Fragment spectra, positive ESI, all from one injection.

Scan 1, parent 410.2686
**strong, over 50%** 91.055 [C7H7+]; 43.017 [C2H3O+]
**medium, 10 to 50%** 219.117 [C17H15+]; 189.091 [C12H13O2+]; 159.115; 131.049 [C9H7O+]; 129.068; 107.049 [C7H7O+]; 105.069 [C8H9+]; 95.085 [C7H11+]; 93.068; 81.070 [C6H9+]; 67.054 [C5H7+]; 57.069 [C4H9+]
Call: Tentative composition C26H36NO3+. This ion alone may not settle the call. (p = 0.68). It comes off at 657 s.

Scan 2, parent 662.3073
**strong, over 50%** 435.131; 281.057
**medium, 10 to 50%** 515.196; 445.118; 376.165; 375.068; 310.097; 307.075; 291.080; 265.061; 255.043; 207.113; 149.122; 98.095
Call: Unknown. It comes off at 1003 s.

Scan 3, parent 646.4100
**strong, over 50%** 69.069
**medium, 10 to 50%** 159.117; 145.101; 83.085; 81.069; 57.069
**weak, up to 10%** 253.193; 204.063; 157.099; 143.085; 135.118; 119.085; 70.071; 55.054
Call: Low-mass fragments fit 159.117 C12H15+, 145.101 C11H13+, 143.085 C11H11+, 119.085 C9H11+, 83.085 C6H11+, 81.069 C6H9+, 69.069 C5H9+, 57.069 C4H9+, 55.054 C4H7+. It comes off at 799 s.

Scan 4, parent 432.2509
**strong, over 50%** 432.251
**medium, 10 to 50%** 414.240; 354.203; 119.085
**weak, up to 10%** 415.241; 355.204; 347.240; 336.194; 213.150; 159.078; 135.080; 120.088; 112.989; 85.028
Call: Losses from the precursor: H2O to 414.240, C6H6 to 354.203. Low-mass fragments fit 119.085 C9H11+. Ranked ion formulas (unconfirmed): C20H38N3O5S+, score 0.10. It comes off at 608 s.

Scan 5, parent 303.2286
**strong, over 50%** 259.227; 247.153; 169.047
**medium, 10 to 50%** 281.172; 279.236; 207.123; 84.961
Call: The ion is C18H32NaO2+. This ion alone may not settle the call. It comes off at 777 s.

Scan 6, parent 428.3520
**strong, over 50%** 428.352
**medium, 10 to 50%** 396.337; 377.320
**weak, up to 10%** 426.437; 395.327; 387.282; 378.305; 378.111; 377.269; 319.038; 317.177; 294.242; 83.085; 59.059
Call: Tentative composition C28H46NO2+. It comes off at 747 s.

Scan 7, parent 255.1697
**strong, over 50%** 111.054 [C5H7N2O+]; 84.080 [C5H10N+]
**medium, 10 to 50%** 209.127 [C11H17N2O2+ (C2H6O lost)]; 167.083; 152.105; 140.090; 139.086 [C7H11N2O+]; 123.053; 119.059; 83.058; 57.057; 55.042; 43.054 [C3H7+]; 42.033 [C2H4N+]
Call: C13H23N2O3+; most likely C13H22N2O3 as [M+H]+. No structure assigned. (p = 0.77). It comes off at 804 s.

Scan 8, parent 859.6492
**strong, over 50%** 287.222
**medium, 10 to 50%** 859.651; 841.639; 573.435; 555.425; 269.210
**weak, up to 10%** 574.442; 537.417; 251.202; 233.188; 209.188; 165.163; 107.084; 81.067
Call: Losses from the precursor: H2O to 841.639. Low-mass fragments fit 165.163 C12H21+. It comes off at 646 s.

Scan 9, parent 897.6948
**strong, over 50%** 897.695 [precursor]
**medium, 10 to 50%** 619.469; 597.487; 93.069 [C7H9+]; 67.053
**weak, up to 10%** 829.598; 619.533; 614.910; 562.246; 561.254; 501.593; 123.114; 121.099; 41.038 [C3H5+]
Call: Tentative composition C57H94NaO6+. It comes off at 1038 s.

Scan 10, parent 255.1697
**strong, over 50%** 139.086 [C7H11N2O+]; 111.055 [C5H7N2O+]
**medium, 10 to 50%** 194.105 [C10H14N2O2+•]; 181.131; 167.152; 167.082 [C8H11N2O2+ (C5H12O lost)]; 152.076; 124.062 [C6H8N2O+•]; 123.056 [C6H7N2O+]; 93.044 [C5H5N2+]; 67.017 [C4H3O+]; 55.054 [C4H7+]; 43.053; 41.037
Call: C13H23N2O3+; most likely C13H22N2O3 as [M+H]+. No structure assigned. A better scan would help confirm this. (p = 0.73). It comes off at 852 s.

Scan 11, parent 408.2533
**strong, over 50%** 408.252 [precursor]; 345.221 [C25H29O+ (CH5NO2 lost)]; 227.178 [C17H23+]; 225.162; 187.148 [C14H19+]
**medium, 10 to 50%** 390.240 [C26H32NO2+ (H2O lost)]; 364.262 [C25H34NO+ (CO2 lost)]; 362.248 [C25H32NO+ (CH2O2 lost)]; 347.237 [C25H31O+ (CH3NO2 lost)]; 319.240 [C24H31+ (C2H3NO3 lost)]; 317.224 [C24H29+ (C2H5NO3 lost)]; 259.171; 251.181; 133.064 [C9H9O+]
Call: Tentative composition C26H34NO3+. (p = 0.84). It comes off at 680 s.
Chance of each structure for C26H35NO4 [M+H-H2O]+: Piriprost, CCCCCC(O)C=CC1c2cc(CCCCC(=O)O)n(-c3ccccc3)c2CC1O: 17% | other: 83%

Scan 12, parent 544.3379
**strong, over 50%** 544.339 [precursor]; 485.262 [C23H43NaO7P+ (C3H9N lost)]; 104.107 [C5H14NO+]
**medium, 10 to 50%** 339.288; 323.233 [C16H36O4P+]; 213.167; 186.135; 134.045 [C4H8NO4+]
**weak, up to 10%** 526.260; 486.268; 379.106; 375.307; 288.816; 213.195
Call: C26H52NNaO7P+; most likely C26H52NO7P as [M+Na]+. No structure assigned. Likely class: Glycerophospholipids. (p = 0.79). It comes off at 662 s.

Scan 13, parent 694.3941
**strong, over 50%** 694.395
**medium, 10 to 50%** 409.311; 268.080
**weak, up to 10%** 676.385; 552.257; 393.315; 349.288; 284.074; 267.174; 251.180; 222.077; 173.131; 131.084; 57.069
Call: Losses from the precursor: H2O to 676.385. Low-mass fragments fit 57.069 C4H9+. Ranked ion formulas (unconfirmed): C35H61NNaO9S+, score 0.16. It comes off at 797 s.

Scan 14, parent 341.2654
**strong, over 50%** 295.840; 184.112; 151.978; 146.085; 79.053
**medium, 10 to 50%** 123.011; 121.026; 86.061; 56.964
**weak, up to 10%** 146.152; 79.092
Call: Low-mass fragments fit 86.061 C4H8NO+, 79.053 C6H7+. It comes off at 708 s.

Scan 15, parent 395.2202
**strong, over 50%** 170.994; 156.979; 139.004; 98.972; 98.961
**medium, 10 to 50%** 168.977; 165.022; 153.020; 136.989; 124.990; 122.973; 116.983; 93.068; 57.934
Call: Unknown. It comes off at 791 s.

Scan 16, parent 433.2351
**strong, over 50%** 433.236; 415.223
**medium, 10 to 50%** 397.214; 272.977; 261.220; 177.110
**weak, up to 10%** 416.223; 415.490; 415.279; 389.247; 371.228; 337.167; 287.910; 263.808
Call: Losses from the precursor: H2O to 415.223, 2 H2O to 397.214. Ranked ion formulas (unconfirmed): C23H33N2O6+, score 0.11. It comes off at 651 s.

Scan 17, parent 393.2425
**strong, over 50%** 209.132 [C16H17+]; 195.115; 193.100 [C15H13+]; 183.118; 171.116 [C13H15+]; 143.085 [C11H11+]; 119.084; 105.069 [C8H9+]; 91.054 [C7H7+]; 43.017 [C2H3O+]
**medium, 10 to 50%** 207.115 [C16H15+]; 181.101 [C14H13+]; 169.100 [C13H13+]; 145.102 [C11H13+]
Call: Tentative composition C26H33O3+. A better scan would help confirm this. (p = 0.79). It comes off at 653 s.

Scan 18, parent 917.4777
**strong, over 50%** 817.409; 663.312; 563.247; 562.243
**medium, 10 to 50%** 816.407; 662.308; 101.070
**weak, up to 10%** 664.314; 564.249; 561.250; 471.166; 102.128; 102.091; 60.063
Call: Low-mass fragments fit 102.128 C6H16N+, 102.091 C5H12NO+, 101.070 C4H9N2O+. It comes off at 1007 s.

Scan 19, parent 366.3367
**strong, over 50%** 307.264 [C20H35O2+ (C3H9N lost)]
**medium, 10 to 50%** 366.336 [precursor]; 81.071 [C6H9+]
**weak, up to 10%** 325.133; 281.080; 223.169 [C14H23O2+]; 137.131 [C10H17+]; 137.094; 123.080; 109.103; 95.084 [C7H11+]; 93.071; 91.054; 67.054
Call: C23H44NO2+; most likely C23H44NO2 as [M]+. No structure assigned. (p = 0.84). It comes off at 642 s.

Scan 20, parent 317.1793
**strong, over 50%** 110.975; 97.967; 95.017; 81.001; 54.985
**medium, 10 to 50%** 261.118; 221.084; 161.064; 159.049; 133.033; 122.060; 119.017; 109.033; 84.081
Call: Low-mass fragments fit 84.081 C5H10N+. Often a marker: 84.081 (lysine or pipecolate immonium); isomers are possible. It comes off at 746 s.

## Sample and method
Organism: Aspergillus section Flavi
Acquired on: Agilent Quadrupole Time-of-Flight LC/MS
Time: 7 days
Extract: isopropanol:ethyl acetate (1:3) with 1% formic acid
Medium: Czapek yeast agar (CYA)
Material: agar culture plugs
Dataset: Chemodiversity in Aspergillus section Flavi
